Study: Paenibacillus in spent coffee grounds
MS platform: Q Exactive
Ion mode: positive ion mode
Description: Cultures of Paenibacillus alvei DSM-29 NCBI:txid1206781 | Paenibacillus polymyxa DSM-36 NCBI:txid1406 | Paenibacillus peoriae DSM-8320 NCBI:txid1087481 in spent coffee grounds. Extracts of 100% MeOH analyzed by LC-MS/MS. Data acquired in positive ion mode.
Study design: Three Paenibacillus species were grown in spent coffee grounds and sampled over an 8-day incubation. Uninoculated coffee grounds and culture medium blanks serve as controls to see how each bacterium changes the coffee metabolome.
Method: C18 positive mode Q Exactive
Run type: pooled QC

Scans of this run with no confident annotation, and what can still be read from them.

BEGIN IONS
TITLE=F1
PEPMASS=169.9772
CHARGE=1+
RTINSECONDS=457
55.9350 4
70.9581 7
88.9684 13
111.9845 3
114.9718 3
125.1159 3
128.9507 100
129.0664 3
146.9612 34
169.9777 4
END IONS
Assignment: Likely inorganic or metal-containing ion. Estimated probability 0.80.

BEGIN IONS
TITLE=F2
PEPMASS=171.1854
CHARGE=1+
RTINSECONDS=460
72.0810 10 C4H10N+
78.9972 3
84.0445 4
86.0965 6 C5H12N+
97.0075 7
100.1120 100 C6H14N+
113.1072 8 C6H13N2+
120.0236 4
128.1431 2
130.0079 12
130.0497 6
142.1464 32
148.0184 9
171.1854 14 precursor
END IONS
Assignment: C10H23N2+; most likely C10H22N2 as [M+H]+. No structure assigned. Estimated probability 0.73.

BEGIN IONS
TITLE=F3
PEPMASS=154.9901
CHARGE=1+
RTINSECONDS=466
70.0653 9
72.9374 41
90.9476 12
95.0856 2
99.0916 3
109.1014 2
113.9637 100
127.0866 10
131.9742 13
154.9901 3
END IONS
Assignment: Likely inorganic or metal-containing ion. Estimated probability 0.80.

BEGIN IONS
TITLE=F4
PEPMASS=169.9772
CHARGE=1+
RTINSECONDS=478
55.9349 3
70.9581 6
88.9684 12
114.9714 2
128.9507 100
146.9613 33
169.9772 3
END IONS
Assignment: Likely inorganic or metal-containing ion. Estimated probability 0.80.

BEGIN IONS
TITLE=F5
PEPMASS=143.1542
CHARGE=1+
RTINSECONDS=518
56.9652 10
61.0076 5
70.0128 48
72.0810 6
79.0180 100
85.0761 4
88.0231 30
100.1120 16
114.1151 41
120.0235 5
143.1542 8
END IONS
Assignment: Best ion formula, uncertain: C8H19N2+. The call may need more than this one scan. Much of the strong signal is not assigned to this ion.

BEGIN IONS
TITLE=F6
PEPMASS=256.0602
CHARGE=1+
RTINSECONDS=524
66.8990 4
79.9141 4
92.9767 4
172.0759 13 C11H10NO+
196.1411 4
200.0709 20 C12H10NO2+
228.8924 5
256.0605 100 precursor
END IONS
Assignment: C14H10NO4+; most likely C14H9NO4 as [M+H]+. No structure assigned. A better scan would help confirm this. Estimated probability 0.73.
Ranked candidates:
5,7-dihydroxy-3-pyridin-3-ylchromen-2-one, O=c1oc2cc(O)cc(O)c2cc1-c1cccnc1 as [M+H]+ 0.20
5,7-dihydroxy-4-pyridin-4-ylchromen-2-one, O=c1cc(-c2ccncc2)c2c(O)cc(O)cc2o1 as [M+H]+ 0.07
Nebicapone, O=C(Cc1ccccc1)c1cc(O)c(O)c([N+](=O)[O-])c1 as [M+H-H2O]+ 0.05
something else 0.68

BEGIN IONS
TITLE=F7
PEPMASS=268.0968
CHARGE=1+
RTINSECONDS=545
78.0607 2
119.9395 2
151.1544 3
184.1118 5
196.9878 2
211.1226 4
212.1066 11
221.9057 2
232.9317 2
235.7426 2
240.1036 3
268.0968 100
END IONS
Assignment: The ion is C16H14NO3+.

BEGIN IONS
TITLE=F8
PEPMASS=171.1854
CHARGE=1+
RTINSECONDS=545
72.0810 11 C4H10N+
78.9972 2
84.0445 4
86.0964 5 C5H12N+
97.0076 6
100.1120 100 C6H14N+
113.1073 13 C6H13N2+
120.0235 3
128.1433 3
130.0079 11
130.0498 7
142.1464 50
148.0183 8
171.1855 15 precursor
END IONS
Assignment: C10H23N2+; most likely C10H22N2 as [M+H]+. No structure assigned. Estimated probability 0.73.

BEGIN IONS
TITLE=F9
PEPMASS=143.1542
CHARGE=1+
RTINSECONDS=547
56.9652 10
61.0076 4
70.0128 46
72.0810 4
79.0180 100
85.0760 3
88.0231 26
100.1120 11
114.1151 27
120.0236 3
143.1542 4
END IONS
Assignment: Best ion formula, uncertain: C8H19N2+. The call may need more than this one scan. Much of the strong signal is not assigned to this ion.

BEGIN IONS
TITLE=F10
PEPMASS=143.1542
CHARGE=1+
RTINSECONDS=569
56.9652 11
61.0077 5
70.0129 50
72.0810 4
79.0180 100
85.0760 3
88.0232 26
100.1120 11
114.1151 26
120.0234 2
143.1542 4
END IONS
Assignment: Best ion formula, uncertain: C8H19N2+. The call may need more than this one scan. Much of the strong signal is not assigned to this ion.

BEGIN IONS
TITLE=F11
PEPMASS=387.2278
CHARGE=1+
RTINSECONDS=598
74.0966 100 C4H12N+
268.0967 75
286.1072 28 C16H16NO4+
314.1383 12 C18H20NO4+
END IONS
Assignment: C22H31N2O4+; most likely C22H30N2O4 as [M+H]+. No structure assigned. Estimated probability 0.90.

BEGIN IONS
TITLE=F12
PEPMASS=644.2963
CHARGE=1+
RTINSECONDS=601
268.0967 100 C16H14NO3+
286.1072 33 C16H16NO4+
314.1385 28 C18H20NO4+
END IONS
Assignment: The ion is C36H42N3O8+. Another ion of the same compound would help confirm this. Estimated probability 0.96.

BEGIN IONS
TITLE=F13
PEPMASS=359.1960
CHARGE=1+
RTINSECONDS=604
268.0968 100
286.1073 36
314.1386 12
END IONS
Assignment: Best ion formula, uncertain: C20H27N2O4+. Much of the strong signal is not assigned to this ion.

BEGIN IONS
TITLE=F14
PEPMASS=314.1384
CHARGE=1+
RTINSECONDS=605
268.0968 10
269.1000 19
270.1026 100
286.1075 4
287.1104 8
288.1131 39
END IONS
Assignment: The ion is C18H20NO4+. Much of the strong signal is not assigned to this ion.

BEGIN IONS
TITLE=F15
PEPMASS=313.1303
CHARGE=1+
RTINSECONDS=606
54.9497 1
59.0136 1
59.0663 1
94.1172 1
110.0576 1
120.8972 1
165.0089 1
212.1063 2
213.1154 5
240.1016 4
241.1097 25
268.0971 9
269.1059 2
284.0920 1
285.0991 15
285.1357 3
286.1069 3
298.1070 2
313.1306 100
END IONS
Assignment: Losses from the precursor: CO to 285.1357, C2H4 to 285.0991.

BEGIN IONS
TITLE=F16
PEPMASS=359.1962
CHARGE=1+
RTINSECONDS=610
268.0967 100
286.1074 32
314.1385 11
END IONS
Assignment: Best ion formula, uncertain: C20H27N2O4+. Much of the strong signal is not assigned to this ion.

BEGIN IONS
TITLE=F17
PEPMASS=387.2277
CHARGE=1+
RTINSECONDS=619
74.0966 100 C4H12N+
126.1559 2
143.8509 2
268.0967 81
286.1072 33 C16H16NO4+
291.7043 2
314.1380 17 C18H20NO4+
380.3655 3
END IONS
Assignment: C22H31N2O4+; most likely C22H30N2O4 as [M+H]+. No structure assigned. Estimated probability 0.89.

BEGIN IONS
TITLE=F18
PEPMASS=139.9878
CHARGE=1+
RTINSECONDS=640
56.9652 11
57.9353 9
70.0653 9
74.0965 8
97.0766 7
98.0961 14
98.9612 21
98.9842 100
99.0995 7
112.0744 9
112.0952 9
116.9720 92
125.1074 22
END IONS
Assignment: Likely inorganic or metal-containing ion. Estimated probability 0.80.

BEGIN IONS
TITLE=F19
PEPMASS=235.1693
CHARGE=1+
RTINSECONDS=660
57.0704 13 C4H9+ from *C(C)(C)C
64.9744 1
75.0231 1
123.0435 1 C7H7O2+
179.1065 23 C11H15O2+ from *c1cc(C=O)cc(C(C)(C)C)c1O
189.9110 1
235.1693 100 precursor
END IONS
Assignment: [M+H]+ of C15H22O2, probably 3,5-Ditert-butyl-4-hydroxybenzaldehyde, CC(C)(C)c1cc(C=O)cc(C(C)(C)C)c1O. Estimated probability 0.88.
Ranked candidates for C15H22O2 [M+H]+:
3,5-Ditert-butyl-4-hydroxybenzaldehyde, CC(C)(C)c1cc(C=O)cc(C(C)(C)C)c1O 0.88
3,5-Di-tert-butylsalicylaldehyde, CC(C)(C)c1cc(C=O)c(O)c(C(C)(C)C)c1 0.06
something else 0.06
